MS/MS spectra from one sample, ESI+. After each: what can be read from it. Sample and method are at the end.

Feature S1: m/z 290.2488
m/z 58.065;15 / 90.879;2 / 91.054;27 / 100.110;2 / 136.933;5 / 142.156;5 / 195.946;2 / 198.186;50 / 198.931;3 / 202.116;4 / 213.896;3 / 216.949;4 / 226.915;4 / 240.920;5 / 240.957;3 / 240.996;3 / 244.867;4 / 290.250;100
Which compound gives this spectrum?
Tentatively Bencyclane, CN(C)CCCOC1(Cc2ccccc2)CCCCCC1 (C19H31NO, [M+H]+). This scan alone may not settle the call. Confidence 0.52. Retention time: 9.6 min.
Annotated peaks: 290.250 = precursor | 198.186 = C12H24NO+ (C7H8 lost) | 91.054 = C7H7+ | 58.065 = C3H8N+
Ranked candidates: Bencyclane, CN(C)CCCOC1(Cc2ccccc2)CCCCCC1 as [M+H]+: 0.52 | mepiperphenidol, CC(C)C(c1ccccc1)C(O)CC[N+]1(C)CCCCC1 as [M]+: 0.05 | none of these: 0.43

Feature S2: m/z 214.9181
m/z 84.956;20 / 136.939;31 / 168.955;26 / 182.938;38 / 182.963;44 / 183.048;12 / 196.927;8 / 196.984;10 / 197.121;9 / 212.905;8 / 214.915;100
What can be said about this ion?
Likely inorganic or metal-containing ion. This scan alone may not settle the call. Confidence 0.70. Retention time: 9.8 min.

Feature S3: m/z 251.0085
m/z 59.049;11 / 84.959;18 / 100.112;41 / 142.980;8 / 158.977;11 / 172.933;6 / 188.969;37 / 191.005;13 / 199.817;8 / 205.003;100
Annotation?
Likely inorganic or metal-containing ion. This scan alone may not settle the call. Confidence 0.73. Retention time: 10.1 min.

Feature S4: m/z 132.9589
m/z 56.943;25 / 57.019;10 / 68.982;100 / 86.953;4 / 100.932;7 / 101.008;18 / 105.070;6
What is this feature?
Likely inorganic or metal-containing ion. Confidence 0.80. Retention time: 9.7 min.

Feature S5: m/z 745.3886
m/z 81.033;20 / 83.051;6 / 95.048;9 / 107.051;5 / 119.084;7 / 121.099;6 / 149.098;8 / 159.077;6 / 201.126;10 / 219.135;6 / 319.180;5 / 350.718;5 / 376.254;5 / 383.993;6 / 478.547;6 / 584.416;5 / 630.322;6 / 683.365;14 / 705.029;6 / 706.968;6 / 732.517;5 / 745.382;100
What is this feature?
No confident formula. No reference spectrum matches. Retention time: 9.6 min.

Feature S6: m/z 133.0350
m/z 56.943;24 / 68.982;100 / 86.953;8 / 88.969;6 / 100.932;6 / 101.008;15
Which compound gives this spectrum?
Reads as magnesium adduct ion (MgC3H9O4+). Confidence 0.74. Retention time: 9.9 min.

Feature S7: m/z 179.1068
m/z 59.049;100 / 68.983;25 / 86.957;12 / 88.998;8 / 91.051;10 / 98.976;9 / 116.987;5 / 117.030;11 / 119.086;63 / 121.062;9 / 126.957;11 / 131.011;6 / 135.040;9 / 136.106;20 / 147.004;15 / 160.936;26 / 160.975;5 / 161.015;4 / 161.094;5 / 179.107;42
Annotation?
Likely formula C11H14O2 ([M+H]+, ion C11H15O2+). Confidence 0.79. Retention time: 10.0 min.
Annotated peaks: 179.107 = precursor | 119.086 = C9H11+ (C2H4O2 lost) | 59.049 = C3H7O+

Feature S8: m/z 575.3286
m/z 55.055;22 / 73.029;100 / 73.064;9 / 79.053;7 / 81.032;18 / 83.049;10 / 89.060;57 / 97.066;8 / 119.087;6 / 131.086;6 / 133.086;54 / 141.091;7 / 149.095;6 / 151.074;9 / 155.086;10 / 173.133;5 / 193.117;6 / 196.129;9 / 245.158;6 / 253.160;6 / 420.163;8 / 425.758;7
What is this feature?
Likely formula C25H50O14 ([M+H]+, ion C25H51O14+). This scan alone may not settle the call. Confidence 0.87. Retention time: 9.7 min.
Annotated peaks: 253.160 = C18H21O+ | 173.133 = C13H17+ | 155.086 = C12H11+ | 149.095 = C10H13O+ | 141.091 = C8H13O2+ | 133.086 = C6H13O3+ | 131.086 = C10H11+ | 119.087 = C9H11+ | 89.060 = C4H9O2+ | 83.049 = C5H7O+ | 73.064 = C4H9O+ | 73.029 = C3H5O2+ | 55.055 = C4H7+
Ranked candidates for C25H50O14 [M+H]+: O=COCCOCCOCCOCCOCCOCCOCCOCCOCCOCCOCCOCCO (in silico): 0.13 | O=C(O)CCOCCOCCOCCOCCOCCOCCOCCOCCOCCOCCOCCO: 0.04 | COC(=O)COCCOCCOCCOCCOCCOCCOCCOCCOCCOCCOCCO: 0.03 | none of these: 0.80

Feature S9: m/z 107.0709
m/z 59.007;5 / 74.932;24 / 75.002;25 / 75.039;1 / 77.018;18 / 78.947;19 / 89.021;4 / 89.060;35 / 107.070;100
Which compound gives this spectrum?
[M+H]+ of C4H10O3, probably Diethylene glycol, OCCOCCO. Retention time: 9.9 min.

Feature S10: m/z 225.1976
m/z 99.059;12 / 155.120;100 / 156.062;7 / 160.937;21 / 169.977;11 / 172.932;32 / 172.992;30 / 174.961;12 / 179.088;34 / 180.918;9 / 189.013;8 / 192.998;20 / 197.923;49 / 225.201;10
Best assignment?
Tentative composition C13H25N2O+. This scan alone may not settle the call. Much of the strong signal is not assigned to this ion. Retention time: 10.2 min.

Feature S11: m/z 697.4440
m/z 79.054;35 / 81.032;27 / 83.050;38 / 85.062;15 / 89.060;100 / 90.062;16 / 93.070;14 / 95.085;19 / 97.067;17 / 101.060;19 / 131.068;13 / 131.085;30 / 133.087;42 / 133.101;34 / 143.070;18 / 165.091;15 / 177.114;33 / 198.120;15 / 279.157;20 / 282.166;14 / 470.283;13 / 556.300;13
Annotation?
No confident formula. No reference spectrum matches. Retention time: 9.9 min.

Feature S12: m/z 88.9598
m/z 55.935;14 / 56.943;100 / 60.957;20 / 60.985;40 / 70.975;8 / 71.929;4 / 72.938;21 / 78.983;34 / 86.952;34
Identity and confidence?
Likely inorganic or metal-containing ion. Confidence 0.80. Retention time: 9.8 min.

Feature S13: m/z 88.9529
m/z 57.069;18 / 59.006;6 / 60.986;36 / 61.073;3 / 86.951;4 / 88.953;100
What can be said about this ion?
Likely inorganic or metal-containing ion. Confidence 0.80. Retention time: 9.8 min.

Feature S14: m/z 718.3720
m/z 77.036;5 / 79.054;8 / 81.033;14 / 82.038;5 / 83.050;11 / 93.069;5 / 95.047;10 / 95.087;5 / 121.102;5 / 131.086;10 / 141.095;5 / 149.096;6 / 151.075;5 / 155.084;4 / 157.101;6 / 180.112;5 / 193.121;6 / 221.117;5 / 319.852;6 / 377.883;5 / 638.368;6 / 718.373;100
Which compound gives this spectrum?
No confident formula. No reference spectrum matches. Retention time: 9.9 min.

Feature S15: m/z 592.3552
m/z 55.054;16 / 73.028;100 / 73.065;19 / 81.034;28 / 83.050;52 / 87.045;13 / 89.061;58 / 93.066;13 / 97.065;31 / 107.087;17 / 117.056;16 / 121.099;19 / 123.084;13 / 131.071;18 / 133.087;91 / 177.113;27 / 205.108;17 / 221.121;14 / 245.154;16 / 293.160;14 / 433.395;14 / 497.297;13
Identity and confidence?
Tentative composition C25H54NO14+. This ion alone may not settle the call. Confidence 0.71. Retention time: 9.7 min.
Annotated peaks: 497.297 = C23H45O11+ (C2H9NO3 lost) | 293.160 = C13H25O7+ | 245.154 = C16H21O2+ | 221.121 = C16H15N+• | 205.108 = C9H17O5+ | 177.113 = C8H17O4+ | 131.071 = C6H11O3+ | 117.056 = C5H9O3+ | 97.065 = C6H9O+ | 89.061 = C4H9O2+ | 87.045 = C4H7O2+ | 83.050 = C5H7O+ | 81.034 = C5H5O+ | 73.065 = C4H9O+ | 73.028 = C3H5O2+ | 55.054 = C4H7+

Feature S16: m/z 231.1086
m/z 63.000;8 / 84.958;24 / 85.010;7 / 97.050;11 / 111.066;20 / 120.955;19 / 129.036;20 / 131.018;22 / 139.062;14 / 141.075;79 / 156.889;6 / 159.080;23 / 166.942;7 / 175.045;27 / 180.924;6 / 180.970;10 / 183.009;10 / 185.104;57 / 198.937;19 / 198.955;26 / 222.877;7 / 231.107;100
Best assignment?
Neutral losses: C4H8 to 175.045. No confident formula. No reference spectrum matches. Retention time: 9.9 min.

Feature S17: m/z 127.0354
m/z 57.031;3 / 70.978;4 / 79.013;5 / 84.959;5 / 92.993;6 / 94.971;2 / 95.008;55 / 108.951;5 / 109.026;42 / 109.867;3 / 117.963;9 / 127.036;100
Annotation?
Neutral losses: H2O to 109.026, CH4O to 95.008. No confident formula. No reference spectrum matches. Retention time: 10.0 min.

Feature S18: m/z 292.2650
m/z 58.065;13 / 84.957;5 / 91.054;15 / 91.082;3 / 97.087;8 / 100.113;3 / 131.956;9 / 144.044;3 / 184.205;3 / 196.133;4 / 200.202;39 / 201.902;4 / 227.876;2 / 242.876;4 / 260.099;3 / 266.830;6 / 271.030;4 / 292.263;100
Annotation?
Likely formula C19H33NO ([M+H]+, ion C19H34NO+). Confidence 0.78. Retention time: 10.2 min.
Annotated peaks: 292.263 = precursor | 200.202 = C12H26NO+ (C7H8 lost) | 184.205 = C12H26N+ | 100.113 = C6H14N+ | 91.054 = C7H7+ | 58.065 = C3H8N+

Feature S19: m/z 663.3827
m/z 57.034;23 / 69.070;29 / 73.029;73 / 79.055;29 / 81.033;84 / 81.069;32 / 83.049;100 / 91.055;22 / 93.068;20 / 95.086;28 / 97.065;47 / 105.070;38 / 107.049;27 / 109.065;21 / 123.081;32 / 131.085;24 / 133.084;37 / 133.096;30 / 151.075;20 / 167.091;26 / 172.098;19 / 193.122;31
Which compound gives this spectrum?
No confident formula. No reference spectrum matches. Retention time: 10.2 min.

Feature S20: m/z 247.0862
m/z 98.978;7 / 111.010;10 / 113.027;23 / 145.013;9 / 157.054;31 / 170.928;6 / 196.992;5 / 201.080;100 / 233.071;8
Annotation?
Reads as calcium adduct ion (CaC9H19O5+). Confidence 0.79. Retention time: 9.9 min.

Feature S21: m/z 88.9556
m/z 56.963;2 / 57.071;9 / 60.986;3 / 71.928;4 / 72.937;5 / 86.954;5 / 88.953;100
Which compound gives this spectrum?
Likely inorganic or metal-containing ion. Confidence 0.80. Retention time: 10.0 min.

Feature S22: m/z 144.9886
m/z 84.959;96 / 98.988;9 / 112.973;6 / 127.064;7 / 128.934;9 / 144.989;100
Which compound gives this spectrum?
Likely inorganic or metal-containing ion. Confidence 0.80. Retention time: 9.8 min.

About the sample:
Organism or sample type: Mus musculus
MS platform: 6545 Q-TOF LC/MS
Sample: health: ARDS model; treatment: LPS ARDS plus IL4 engineered EVs; latitude and longitude as deposited: 40.00 N, 83.02 W; material: bronchoalveolar lavage fluid; extract: chloroform-methanol-water (1:3:1)
Data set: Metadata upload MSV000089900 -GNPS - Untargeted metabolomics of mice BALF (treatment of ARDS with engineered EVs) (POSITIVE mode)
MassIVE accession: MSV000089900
